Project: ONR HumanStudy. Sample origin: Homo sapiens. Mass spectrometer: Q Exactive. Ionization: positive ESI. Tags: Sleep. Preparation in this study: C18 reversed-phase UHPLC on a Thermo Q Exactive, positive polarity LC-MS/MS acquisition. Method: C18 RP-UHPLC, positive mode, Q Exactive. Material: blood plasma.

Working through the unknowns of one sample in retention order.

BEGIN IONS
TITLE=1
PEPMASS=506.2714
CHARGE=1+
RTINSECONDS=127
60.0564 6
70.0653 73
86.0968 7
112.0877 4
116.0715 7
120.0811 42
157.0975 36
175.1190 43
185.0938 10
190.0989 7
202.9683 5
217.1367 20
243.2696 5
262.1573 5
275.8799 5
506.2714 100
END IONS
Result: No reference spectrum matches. No confident formula. By mass alone: 120.0811 C8H10N+, 86.0968 C5H12N+, 70.0653 C4H8N+. Often a marker: 120.0811 (phenylalanine immonium), 70.0653 (proline immonium); isomers are possible.

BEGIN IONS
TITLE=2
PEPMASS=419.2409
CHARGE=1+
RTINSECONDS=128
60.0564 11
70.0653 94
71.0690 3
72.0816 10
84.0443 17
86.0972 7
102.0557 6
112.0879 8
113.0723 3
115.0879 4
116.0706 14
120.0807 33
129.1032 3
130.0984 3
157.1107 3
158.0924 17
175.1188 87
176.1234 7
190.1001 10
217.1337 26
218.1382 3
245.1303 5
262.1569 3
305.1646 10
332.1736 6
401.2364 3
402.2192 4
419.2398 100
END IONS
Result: Main product ions: 217.1337 C13H17N2O+, 175.1188 C6H15N4O2+, 158.0924 C6H12N3O2+, 120.0807 C8H10N+, 84.0443 C4H6NO+, 70.0653 C4H8N+. [M+H]+ of C20H30N6O4; probably prolylphenylalanylarginine, NC(N)=NCCCC(NC(=O)C(Cc1ccccc1)NC(=O)C1CCCN1)C(=O)O or a near isomer.
Candidates for C20H30N6O4 [M+H]+, with the chance of each: 0.73 prolylphenylalanylarginine, NC(N)=NCCCC(NC(=O)C(Cc1ccccc1)NC(=O)C1CCCN1)C(=O)O; 0.27 other

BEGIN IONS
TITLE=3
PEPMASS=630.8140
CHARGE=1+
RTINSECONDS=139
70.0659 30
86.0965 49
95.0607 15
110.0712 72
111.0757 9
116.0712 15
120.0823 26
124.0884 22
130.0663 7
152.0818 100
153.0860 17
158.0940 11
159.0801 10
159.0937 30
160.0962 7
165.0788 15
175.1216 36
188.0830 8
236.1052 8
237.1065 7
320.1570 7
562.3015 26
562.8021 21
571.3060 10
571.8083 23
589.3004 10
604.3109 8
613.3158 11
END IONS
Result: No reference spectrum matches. No confident formula. By mass alone: 116.0712 C5H10NO2+, 86.0965 C5H12N+, 70.0659 C4H8N+. Often a marker: 86.0965 (leucine or isoleucine immonium), 70.0659 (proline immonium); isomers are possible.

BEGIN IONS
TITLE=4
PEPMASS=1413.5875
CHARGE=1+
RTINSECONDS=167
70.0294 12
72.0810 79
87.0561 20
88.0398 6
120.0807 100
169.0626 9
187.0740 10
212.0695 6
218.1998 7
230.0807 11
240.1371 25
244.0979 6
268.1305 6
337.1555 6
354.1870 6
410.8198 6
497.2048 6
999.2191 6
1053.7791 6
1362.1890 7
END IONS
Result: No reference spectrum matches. No confident formula. By mass alone: 120.0807 C8H10N+, 87.0561 C3H7N2O+, 72.0810 C4H10N+. Often a marker: 120.0807 (phenylalanine immonium); isomers are possible.

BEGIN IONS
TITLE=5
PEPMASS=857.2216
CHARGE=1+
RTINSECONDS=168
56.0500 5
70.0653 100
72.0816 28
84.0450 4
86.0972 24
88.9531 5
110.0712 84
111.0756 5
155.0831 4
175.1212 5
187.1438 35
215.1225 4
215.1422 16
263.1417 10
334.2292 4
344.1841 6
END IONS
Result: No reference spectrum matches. No confident formula. By mass alone: 86.0972 C5H12N+, 72.0816 C4H10N+, 70.0653 C4H8N+. Often a marker: 86.0972 (leucine or isoleucine immonium), 70.0653 (proline immonium); isomers are possible.

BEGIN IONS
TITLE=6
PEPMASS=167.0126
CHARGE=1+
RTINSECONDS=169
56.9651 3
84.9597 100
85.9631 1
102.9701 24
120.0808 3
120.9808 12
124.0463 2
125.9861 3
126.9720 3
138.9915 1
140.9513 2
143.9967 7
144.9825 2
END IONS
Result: Reads as inorganic or metal-containing ion.

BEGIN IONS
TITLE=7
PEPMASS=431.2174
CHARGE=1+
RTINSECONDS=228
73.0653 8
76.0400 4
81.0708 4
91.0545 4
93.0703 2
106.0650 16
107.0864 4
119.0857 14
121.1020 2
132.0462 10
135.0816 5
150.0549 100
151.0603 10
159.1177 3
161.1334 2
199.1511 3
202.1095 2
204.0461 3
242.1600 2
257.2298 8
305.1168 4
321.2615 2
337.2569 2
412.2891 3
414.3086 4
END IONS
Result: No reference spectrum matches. No confident formula. By mass alone: 119.0857 C9H11+, 106.0650 C7H8N+, 73.0653 C4H9O+.

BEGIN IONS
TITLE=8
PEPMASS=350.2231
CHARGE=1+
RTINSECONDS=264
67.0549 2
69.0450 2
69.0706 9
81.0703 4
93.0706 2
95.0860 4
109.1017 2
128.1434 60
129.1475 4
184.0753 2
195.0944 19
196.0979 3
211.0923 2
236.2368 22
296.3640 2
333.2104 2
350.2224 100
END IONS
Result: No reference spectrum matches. No confident formula. By mass alone: 128.1434 C8H18N+, 95.0860 C7H11+, 69.0706 C5H9+.

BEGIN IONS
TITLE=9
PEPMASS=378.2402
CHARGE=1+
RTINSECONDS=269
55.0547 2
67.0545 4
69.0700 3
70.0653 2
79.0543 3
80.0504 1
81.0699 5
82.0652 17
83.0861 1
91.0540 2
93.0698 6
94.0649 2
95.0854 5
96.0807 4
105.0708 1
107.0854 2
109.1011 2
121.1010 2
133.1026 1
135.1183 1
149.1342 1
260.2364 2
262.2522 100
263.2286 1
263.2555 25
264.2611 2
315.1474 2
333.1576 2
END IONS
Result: Composition C18H37NO5P+; not identified further.

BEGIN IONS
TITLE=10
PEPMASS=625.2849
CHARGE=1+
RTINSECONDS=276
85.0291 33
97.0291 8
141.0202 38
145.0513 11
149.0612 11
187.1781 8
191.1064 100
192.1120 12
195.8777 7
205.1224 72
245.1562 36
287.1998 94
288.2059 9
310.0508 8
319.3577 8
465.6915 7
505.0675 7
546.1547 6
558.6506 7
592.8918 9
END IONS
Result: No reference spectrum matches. No confident formula. By mass alone: 97.0291 C5H5O2+, 85.0291 C4H5O2+.

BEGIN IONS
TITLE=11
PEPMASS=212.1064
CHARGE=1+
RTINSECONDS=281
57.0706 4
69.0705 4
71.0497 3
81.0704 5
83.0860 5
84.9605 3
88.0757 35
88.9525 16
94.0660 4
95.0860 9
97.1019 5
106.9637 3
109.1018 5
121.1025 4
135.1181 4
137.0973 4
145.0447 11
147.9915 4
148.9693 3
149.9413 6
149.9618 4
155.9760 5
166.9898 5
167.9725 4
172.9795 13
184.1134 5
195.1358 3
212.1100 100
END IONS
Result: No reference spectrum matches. No confident formula. By mass alone: 109.1018 C8H13+, 95.0860 C7H11+, 88.0757 C4H10NO+.

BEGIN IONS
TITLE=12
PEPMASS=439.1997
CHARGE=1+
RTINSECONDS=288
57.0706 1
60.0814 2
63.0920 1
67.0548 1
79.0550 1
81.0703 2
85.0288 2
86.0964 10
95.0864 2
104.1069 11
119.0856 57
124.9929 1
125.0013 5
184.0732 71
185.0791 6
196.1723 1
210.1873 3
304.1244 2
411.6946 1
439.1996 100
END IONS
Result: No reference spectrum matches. No confident formula. By mass alone: 119.0856 C9H11+, 104.1069 C5H14NO+, 86.0964 C5H12N+. Often a marker: 104.1069 (choline); isomers are possible.

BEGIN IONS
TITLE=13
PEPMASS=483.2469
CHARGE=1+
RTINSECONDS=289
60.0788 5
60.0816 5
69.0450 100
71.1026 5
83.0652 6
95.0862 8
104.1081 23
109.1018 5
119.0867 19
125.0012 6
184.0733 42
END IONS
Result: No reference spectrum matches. No confident formula. By mass alone: 95.0862 C7H11+, 69.0450 C3H5N2+, 60.0816 C3H10N+.

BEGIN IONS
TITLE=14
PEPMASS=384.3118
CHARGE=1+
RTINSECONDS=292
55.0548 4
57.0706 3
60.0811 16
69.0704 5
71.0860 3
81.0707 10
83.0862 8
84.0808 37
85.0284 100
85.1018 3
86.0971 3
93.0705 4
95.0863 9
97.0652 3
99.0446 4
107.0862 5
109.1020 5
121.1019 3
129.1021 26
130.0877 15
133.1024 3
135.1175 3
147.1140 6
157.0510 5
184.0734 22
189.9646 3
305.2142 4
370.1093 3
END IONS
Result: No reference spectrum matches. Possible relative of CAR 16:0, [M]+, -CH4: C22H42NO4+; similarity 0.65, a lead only. Ranked ion formulas (unconfirmed): C22H42NO4+ (76% of fragment height). By mass alone: 85.0284 C4H5O2+, 84.0808 C5H10N+, 60.0811 C3H10N+. Often a marker: 85.0284 (the acylcarnitine marker), 84.0808 (lysine or pipecolate immonium); isomers are possible.

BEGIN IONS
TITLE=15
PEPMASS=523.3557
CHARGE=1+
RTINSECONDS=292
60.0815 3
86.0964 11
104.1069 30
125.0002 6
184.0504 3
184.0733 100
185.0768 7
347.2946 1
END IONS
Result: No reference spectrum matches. No confident formula. By mass alone: 104.1069 C5H14NO+, 86.0964 C5H12N+. Often a marker: 104.1069 (choline); isomers are possible.
